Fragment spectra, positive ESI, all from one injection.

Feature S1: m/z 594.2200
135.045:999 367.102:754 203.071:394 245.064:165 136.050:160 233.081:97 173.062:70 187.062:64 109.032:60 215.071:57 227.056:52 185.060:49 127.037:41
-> Ion C28H36NO13+, likely [M+NH4]+ of C28H32O13; structure open. This ion alone may not settle the call. Estimated probability 0.83. Retention 318 s.
Fragment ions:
135.045: C8H7O2+
173.062: C11H9O2+
187.062: C8H11O5+
203.071: C12H11O3+
215.071: C13H11O3+
227.056: C10H11O6+
233.081: C13H13O4+

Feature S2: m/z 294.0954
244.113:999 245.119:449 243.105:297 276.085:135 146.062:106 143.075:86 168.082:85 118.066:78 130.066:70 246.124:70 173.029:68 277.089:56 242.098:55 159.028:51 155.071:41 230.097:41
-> Mass differences fit H2O to 276.085. Fragments with one fitting formula: 130.066 C9H8N+, 118.066 C8H8N+. Retention 321 s.

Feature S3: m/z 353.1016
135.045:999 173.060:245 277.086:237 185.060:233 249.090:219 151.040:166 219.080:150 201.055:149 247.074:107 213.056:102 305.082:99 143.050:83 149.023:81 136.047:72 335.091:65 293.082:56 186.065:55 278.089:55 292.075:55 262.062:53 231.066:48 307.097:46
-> The ion is C20H17O6+. Estimated probability 0.99. Retention 322 s.
Structure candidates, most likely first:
sesamolin, c1cc2c(cc1OC1OCC3C(c4ccc5c(c4)OCO5)OCC13)OCO2 as [M+H-H2O]+ (0.30)
c1cc2c(cc1C1OCC3=C1COC3c1ccc3c(c1)OCO3)OCO2 as [M+H]+ (0.15)
4-Hydroxysesamin, OC1OC(c2ccc3c(c2)OCO3)C2COC(c3ccc4c(c3)OCO4)C12 as [M+H-H2O]+ (0.09)
Episesaminol, Oc1cc2c(cc1C1OCC3C(c4ccc5c(c4)OCO5)OCC13)OCO2 as [M+H-H2O]+ (0.06)
4,5-bis(1,3-benzodioxol-5-ylmethyl)-3H-furan-2-one, O=C1CC(Cc2ccc3c(c2)OCO3)=C(Cc2ccc3c(c2)OCO3)O1 as [M+H]+ (0.06)
not listed (0.34)
Fragment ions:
135.045: C8H7O2+
143.050: C10H7O+
151.040: C8H7O3+
173.060: C11H9O2+
185.060: C12H9O2+
213.056: C13H9O3+
231.066: C13H11O4+
293.082: C18H13O4+
305.082: C19H13O4+
307.097: C19H15O4+

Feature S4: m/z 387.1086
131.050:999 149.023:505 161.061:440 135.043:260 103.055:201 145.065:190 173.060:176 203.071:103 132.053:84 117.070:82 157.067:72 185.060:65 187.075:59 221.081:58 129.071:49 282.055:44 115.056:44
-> Ion C20H19O8+, likely [M+H]+ of C20H18O8; structure open. Estimated probability 0.77. Retention 324 s.
Structure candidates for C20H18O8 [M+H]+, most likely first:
Arboreol, OC1(c2ccc3c(c2)OCO3)OCC2C(c3ccc4c(c3)OCO4)OCC21O (0.19)
Cleomiscosin A, COc1cc(C2Oc3c(OC)cc4ccc(=O)oc4c3OC2CO)ccc1O (0.06)
not listed (0.75)
Fragment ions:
103.055: C8H7+
129.071: C10H9+
131.050: C9H7O+
157.067: C11H9O+
161.061: C10H9O2+
173.060: C11H9O2+
185.060: C12H9O2+

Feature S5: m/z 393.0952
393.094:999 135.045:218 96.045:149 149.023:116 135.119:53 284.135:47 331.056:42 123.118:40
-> Fragments with one fitting formula: 123.118 C9H15+, 96.045 C5H6NO+. Retention 326 s.

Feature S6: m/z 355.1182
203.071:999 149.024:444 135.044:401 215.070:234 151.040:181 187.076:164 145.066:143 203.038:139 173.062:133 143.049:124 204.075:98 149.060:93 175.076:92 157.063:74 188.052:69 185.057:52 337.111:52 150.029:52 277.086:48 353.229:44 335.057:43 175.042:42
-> Ion C20H19O6+, likely [M+H]+ of C20H18O6; structure open. Estimated probability 0.85. Retention 334 s.
Structure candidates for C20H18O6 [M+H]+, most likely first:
Sesamin, c1cc2c(cc1C1OCC3C(c4ccc5c(c4)OCO5)OCC13)OCO2 (0.26)
c1cc2c(c(C3OCC4C(c5ccc6c(c5)OCO6)OCC34)c1)OCO2 (0.05)
not listed (0.69)
Fragment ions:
135.044: C8H7O2+
143.049: C10H7O+
145.066: C10H9O+
149.024: C8H5O3+
149.060: C9H9O2+
151.040: C8H7O3+
173.062: C11H9O2+
175.076: C11H11O2+
187.076: C12H11O2+
203.071: C12H11O3+
337.111: C20H17O5+

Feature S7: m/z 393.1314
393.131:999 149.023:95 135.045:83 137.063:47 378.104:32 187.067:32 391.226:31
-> Ion formula probably C21H22NaO6+. Estimated probability 0.88. Retention 342 s.
Fragment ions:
135.045: C8H7O2+
149.023: C6H6NaO3+
393.131: C21H22NaO6+ precursor

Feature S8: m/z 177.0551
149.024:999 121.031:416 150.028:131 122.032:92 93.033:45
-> Ion formula probably C10H9O3+. The call may need more than this one scan. Estimated probability 0.84. Retention 342 s.
Structure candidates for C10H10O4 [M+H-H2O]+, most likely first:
Monoethyl phthalate, CCOC(=O)c1ccccc1C(=O)O (0.25)
not listed (0.75)
Fragment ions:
149.024: C8H5O3+

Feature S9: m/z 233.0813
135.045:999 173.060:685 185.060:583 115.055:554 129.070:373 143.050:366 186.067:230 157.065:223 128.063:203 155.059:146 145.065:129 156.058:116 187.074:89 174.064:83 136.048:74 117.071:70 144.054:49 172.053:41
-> Ion C13H13O4+, likely [M+H]+ of C13H12O4; structure open. Estimated probability 0.76. Retention 360 s.
Structure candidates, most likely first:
Samin, OC1OCC2C(c3ccc4c(c3)OCO4)OCC12 as [M+H-H2O]+ (0.08)
O=C1CC(C=Cc2ccc3c(c2)OCO3)CO1 as [M+H]+ (in silico) (0.04)
5-(1,3-benzodioxol-5-yl)-3-methylpenta-2,4-dienoic acid, CC(C=Cc1ccc2c(c1)OCO2)=CC(=O)O as [M+H]+ (0.04)
not listed (0.84)
Fragment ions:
115.055: C9H7+
117.071: C9H9+
128.063: C10H8+•
129.070: C10H9+
135.045: C8H7O2+
143.050: C10H7O+
145.065: C10H9O+
156.058: C11H8O+•
157.065: C11H9O+
173.060: C11H9O2+
185.060: C12H9O2+

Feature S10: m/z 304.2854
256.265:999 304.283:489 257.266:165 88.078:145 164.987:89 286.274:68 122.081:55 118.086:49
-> Ion formula probably C17H38NO3+. The call may need more than this one scan. Estimated probability 0.70. Retention 370 s.
Structure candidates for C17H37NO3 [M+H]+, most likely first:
N,N-bis(2-hydroxyethyl)tridecan-1-amine oxide, CCCCCCCCCCCCC[N+]([O-])(CCO)CCO (0.16)
not listed (0.84)
Fragment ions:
122.081: C4H12NO3+
256.265: C16H34NO+
304.283: C17H38NO3+ precursor

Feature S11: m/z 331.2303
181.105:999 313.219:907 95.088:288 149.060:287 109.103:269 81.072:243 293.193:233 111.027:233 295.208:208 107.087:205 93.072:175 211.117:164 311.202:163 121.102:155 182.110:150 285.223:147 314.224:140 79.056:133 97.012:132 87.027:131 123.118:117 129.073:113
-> Fragments with one fitting formula: 123.118 C9H15+, 121.102 C9H13+, 109.103 C8H13+, 107.087 C8H11+. Retention 390 s.

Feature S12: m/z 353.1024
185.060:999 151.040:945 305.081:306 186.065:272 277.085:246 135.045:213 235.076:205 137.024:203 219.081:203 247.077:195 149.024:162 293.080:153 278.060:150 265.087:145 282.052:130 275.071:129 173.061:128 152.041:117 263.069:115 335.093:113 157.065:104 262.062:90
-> Mass differences fit H2O to 335.093. Retention 394 s.

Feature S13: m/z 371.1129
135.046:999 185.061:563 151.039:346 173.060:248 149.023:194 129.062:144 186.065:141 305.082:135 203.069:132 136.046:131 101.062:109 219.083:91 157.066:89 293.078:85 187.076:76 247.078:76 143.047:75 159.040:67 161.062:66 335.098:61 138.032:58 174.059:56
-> Ion formula probably C20H19O7+. This ion alone may not settle the call. Estimated probability 0.51. Retention 395 s.
Fragment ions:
135.046: C8H7O2+
149.023: C8H5O3+
157.066: C11H9O+
161.062: C10H9O2+
173.060: C11H9O2+
185.061: C12H9O2+
187.076: C12H11O2+
247.078: C17H11O2+
305.082: C19H13O4+

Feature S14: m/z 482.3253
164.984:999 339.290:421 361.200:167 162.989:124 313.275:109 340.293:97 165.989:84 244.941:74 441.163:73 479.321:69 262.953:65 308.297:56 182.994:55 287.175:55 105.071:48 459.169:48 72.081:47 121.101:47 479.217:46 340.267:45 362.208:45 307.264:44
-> The ion is C23H49NO7P+. This scan alone may not settle the call. Much of the strong signal is not assigned to this ion. Retention 428 s.

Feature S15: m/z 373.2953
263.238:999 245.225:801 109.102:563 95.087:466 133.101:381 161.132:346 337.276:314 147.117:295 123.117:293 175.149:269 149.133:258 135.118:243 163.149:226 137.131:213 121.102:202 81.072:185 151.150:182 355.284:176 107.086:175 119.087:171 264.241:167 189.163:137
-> A weak lead: MG 18:1;O, C21H40O5, [M+H]+. Estimated probability 0.66. Retention 452 s.
Fragment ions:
107.086: C8H11+
109.102: C8H13+
119.087: C9H11+
121.102: C9H13+
123.117: C9H15+
133.101: C10H13+
135.118: C10H15+
147.117: C11H15+
149.133: C11H17+
151.150: C11H19+
163.149: C12H19+
175.149: C13H19+
263.238: C18H31O+
337.276: C21H37O3+

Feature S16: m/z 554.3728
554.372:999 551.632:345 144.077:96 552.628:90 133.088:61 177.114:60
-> Fragments with one fitting formula: 144.077 C5H10N3O2+, 133.088 C6H13O3+. Possible markers: 133.088 (polyethylene glycol unit). Retention 578 s.

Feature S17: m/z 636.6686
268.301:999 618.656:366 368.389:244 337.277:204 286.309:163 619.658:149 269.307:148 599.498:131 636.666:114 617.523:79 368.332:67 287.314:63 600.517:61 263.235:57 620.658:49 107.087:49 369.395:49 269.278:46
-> Ranked ion formulas (unconfirmed): C42H86NO2+, score 0.41. Retention 643 s.

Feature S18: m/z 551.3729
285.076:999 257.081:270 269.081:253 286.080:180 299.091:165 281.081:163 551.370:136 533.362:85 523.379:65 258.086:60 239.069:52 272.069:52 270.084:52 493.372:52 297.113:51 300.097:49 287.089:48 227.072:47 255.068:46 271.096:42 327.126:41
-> Ranked ion formulas (unconfirmed): C27H55N2O7S+, score 0.22. Retention 647 s.

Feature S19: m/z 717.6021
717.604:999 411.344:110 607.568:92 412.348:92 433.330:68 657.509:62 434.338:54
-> The ion is C43H82NaO6+. Retention 678 s.

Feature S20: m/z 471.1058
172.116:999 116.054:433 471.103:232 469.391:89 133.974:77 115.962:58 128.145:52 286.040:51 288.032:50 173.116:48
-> Reads as aluminium adduct ion (AlC17H25O12Na+). Estimated probability 0.61. Retention 693 s.

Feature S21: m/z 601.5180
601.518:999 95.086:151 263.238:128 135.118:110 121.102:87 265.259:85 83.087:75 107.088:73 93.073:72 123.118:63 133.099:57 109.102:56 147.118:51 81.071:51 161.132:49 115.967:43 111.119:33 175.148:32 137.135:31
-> Fragments with one fitting formula: 147.118 C11H15+, 135.118 C10H15+, 123.118 C9H15+, 121.102 C9H13+, 109.102 C8H13+, 95.086 C7H11+, 81.071 C6H9+. Ranked ion formulas (unconfirmed): C37H70NaO4+, score 0.09. Retention 722 s.

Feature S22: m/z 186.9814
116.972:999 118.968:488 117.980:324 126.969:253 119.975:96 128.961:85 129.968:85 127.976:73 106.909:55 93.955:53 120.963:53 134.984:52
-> Likely inorganic or metal-containing ion. Estimated probability 0.80. Retention 740 s.

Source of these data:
Source given for the study: food metagenome
Instrument: maXis
Extract: ethanol-water
Material: food
Method: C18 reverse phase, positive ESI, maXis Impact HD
Study: GFOP - Food - Plate1-26;28
